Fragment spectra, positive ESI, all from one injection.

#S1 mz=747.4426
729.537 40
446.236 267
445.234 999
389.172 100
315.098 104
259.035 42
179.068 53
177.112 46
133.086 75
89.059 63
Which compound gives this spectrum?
By mass alone: 133.086 C6H13O3+, 89.059 C4H9O2+. Formula: undetermined. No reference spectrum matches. It comes off at 6.2 min.

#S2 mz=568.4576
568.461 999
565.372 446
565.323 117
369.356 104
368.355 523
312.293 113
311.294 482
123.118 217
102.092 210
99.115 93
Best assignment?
Formula: undetermined. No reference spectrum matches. It comes off at 6.6 min.

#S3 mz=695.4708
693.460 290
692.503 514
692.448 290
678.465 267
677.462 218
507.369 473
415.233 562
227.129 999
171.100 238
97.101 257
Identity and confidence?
By mass alone: 97.101 C7H13+. Formula: undetermined. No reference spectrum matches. It comes off at 6.7 min.

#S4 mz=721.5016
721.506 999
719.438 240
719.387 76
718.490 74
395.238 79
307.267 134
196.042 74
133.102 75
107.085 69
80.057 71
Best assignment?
By mass alone: 107.085 C8H11+. Formula: undetermined. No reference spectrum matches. It comes off at 6.8 min.

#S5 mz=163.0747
163.075 337 precursor
148.086 83
116.971 121
108.976 97
107.032 87
106.035 253
105.092 111
105.032 999 C7H5O+ loss of C3H6O
95.048 83
77.032 94
What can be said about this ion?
Ion C10H11O2+, likely [M+H]+ of C10H10O2; structure open. This scan alone may not settle the call. It comes off at 7.0 min.
Chance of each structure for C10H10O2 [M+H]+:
Benzoylacetone, CC(=O)CC(=O)c1ccccc1 (0.32)
Allyl benzoate, C=CCOC(=O)c1ccccc1 (0.04)
3-methyl-2,4-benzodioxepine, CC1OC=c2ccccc2=CO1 (0.04)
none of these (0.60)

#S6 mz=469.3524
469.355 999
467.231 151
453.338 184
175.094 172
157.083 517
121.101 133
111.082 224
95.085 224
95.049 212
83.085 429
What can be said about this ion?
By mass alone: 121.101 C9H13+, 95.049 C6H7O+, 83.085 C6H11+. Formula: undetermined. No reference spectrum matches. It comes off at 7.3 min.

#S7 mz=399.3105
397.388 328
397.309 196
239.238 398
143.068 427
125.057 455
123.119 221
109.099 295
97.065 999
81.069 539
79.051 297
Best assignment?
By mass alone: 97.065 C6H9O+. Formula: undetermined. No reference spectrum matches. It comes off at 7.3 min.

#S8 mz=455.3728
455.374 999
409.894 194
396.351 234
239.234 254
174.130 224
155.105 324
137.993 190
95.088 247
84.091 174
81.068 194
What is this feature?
Best ion formula, uncertain: C27H51O5+. This ion alone may not settle the call. Some main peaks are unassigned, so the spectrum may be mixed. It comes off at 7.5 min.

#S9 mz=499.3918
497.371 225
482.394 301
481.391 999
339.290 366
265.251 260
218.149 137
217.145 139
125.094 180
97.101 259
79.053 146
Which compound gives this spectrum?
By mass alone: 97.101 C7H13+. Formula: undetermined. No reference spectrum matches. It comes off at 7.6 min.

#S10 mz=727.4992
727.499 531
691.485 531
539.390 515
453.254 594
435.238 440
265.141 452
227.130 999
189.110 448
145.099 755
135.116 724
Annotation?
By mass alone: 135.116 C10H15+. Formula: undetermined. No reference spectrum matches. It comes off at 7.7 min.

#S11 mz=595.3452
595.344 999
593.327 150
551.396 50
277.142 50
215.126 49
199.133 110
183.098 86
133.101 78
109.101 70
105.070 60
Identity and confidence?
By mass alone: 133.101 C10H13+, 109.101 C8H13+, 105.070 C8H9+. Formula: undetermined. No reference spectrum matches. It comes off at 7.7 min.

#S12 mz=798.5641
796.534 56
795.518 78
794.620 93
781.549 170
780.563 401
370.189 64
277.235 70
184.074 999 C12H10NO+
161.129 68
149.094 57
Identity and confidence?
Probably PC 36:4;O, C44H80NO9P, as [M+H]+. It comes off at 7.7 min.

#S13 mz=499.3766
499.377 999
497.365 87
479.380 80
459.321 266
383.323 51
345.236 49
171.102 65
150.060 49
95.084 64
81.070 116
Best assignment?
By mass alone: 81.070 C6H9+. Formula: undetermined. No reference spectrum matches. It comes off at 7.7 min.

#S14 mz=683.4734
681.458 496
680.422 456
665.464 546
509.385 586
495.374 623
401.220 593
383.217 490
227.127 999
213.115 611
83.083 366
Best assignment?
Formula: undetermined. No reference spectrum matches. It comes off at 7.8 min.

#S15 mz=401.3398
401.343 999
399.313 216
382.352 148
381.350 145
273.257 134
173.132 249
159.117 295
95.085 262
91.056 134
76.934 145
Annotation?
Composition C27H45O2+; not identified further. This scan alone may not settle the call. It comes off at 7.8 min.

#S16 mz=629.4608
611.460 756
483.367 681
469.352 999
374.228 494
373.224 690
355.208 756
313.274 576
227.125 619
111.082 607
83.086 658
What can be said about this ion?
Best ion formula, uncertain: C35H65O9+. This spectrum alone may not be enough to confirm it. It comes off at 7.8 min.

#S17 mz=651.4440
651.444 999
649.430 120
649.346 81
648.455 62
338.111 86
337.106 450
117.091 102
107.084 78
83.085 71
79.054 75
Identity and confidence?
Best ion formula, uncertain: C35H64NaO9+. It comes off at 7.9 min.

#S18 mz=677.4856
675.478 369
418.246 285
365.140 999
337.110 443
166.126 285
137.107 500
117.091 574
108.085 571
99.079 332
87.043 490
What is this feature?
By mass alone: 137.107 C8H13N2+. Formula: undetermined. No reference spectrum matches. It comes off at 7.9 min.

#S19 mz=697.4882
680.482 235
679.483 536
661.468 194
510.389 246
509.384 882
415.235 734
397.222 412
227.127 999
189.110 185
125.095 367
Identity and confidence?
By mass alone: 125.095 C8H13O+. Formula: undetermined. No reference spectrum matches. It comes off at 8.0 min.

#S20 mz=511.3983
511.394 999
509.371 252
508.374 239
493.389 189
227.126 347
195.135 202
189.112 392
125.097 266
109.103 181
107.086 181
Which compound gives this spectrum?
Formula: undetermined. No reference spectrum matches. It comes off at 8.0 min.

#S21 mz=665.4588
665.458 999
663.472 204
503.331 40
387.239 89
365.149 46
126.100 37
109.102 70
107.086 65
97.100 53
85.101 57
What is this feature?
Composition C36H66NaO9+; not identified further. This ion alone may not settle the call. It comes off at 8.0 min.

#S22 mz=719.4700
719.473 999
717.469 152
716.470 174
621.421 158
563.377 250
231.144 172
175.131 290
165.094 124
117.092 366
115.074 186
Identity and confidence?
Formula: undetermined. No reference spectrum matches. It comes off at 8.0 min.

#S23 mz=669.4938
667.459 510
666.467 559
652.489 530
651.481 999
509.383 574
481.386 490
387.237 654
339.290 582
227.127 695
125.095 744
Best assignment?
Losses from the precursor: H2O to 651.481. By mass alone: 125.095 C8H13O+. Candidate ion formulas, none certain: C35H71N2NaO6P+ (78% of fragment height). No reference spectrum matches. It comes off at 8.0 min.

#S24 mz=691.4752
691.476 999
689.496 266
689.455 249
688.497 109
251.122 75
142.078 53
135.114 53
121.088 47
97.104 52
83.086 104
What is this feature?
Formula: undetermined. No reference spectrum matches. It comes off at 8.1 min.

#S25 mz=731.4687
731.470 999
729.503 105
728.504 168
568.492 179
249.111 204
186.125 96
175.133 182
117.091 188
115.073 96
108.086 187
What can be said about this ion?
By mass alone: 117.091 C6H13O2+. Formula: undetermined. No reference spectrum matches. It comes off at 8.2 min.

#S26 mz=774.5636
771.510 88
757.558 129 C42H80NO8P+•
756.558 311
693.994 137
483.357 86 C28H52O4P+
277.215 114 C18H29O2+
185.078 90
184.073 999 C5H15NO4P+
124.999 176 C2H6O4P+
86.095 116
What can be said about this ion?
Ion C42H81NO9P+, likely [M+H]+ of C42H80NO9P; structure open. Likely class: Glycerophospholipids. It comes off at 8.2 min.

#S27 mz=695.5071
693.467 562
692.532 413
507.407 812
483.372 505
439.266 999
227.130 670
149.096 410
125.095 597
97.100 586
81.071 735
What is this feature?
By mass alone: 149.096 C10H13O+, 125.095 C8H13O+. Formula: undetermined. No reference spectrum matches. It comes off at 8.2 min.

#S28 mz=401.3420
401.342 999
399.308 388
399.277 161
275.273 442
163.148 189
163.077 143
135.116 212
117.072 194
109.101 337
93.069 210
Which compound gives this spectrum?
Best ion formula, uncertain: C27H45O2+. It comes off at 8.3 min.

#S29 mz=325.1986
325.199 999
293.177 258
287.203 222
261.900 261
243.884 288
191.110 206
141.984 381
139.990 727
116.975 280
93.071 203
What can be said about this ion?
Formula: undetermined. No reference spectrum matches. It comes off at 8.3 min.

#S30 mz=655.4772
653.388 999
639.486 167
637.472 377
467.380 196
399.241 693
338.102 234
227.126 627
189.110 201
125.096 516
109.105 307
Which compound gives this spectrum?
By mass alone: 125.096 C8H13O+. Formula: undetermined. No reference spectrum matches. It comes off at 8.4 min.

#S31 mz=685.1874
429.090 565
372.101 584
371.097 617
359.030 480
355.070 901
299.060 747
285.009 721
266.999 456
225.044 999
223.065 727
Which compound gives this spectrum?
Formula: undetermined. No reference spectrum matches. It comes off at 8.5 min.

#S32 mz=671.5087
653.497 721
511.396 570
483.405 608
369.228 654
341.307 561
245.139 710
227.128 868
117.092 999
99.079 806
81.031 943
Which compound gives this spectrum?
Best ion formula, uncertain: C35H73N2NaO6P+. This ion alone may not settle the call. It comes off at 8.5 min.

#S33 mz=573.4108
573.413 999
571.409 58
337.101 41
319.184 109
318.172 126
317.172 510 C17H26NaO4+
199.166 24
165.091 25 C10H13O2+
133.097 27
95.083 26
Annotation?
Best ion formula, uncertain: C33H58NaO6+. This scan alone may not settle the call. It comes off at 8.5 min.

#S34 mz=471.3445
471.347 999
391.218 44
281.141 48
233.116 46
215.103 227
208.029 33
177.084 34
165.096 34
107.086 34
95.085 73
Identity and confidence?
Formula: undetermined. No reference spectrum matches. It comes off at 8.5 min.

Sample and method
Sample origin: Homo sapiens
Instrument: maXis
Sample: treatment: antibiotic use within <1 month; clinical group: born by C-section; extract: 90% EtOH; material: stool
Project: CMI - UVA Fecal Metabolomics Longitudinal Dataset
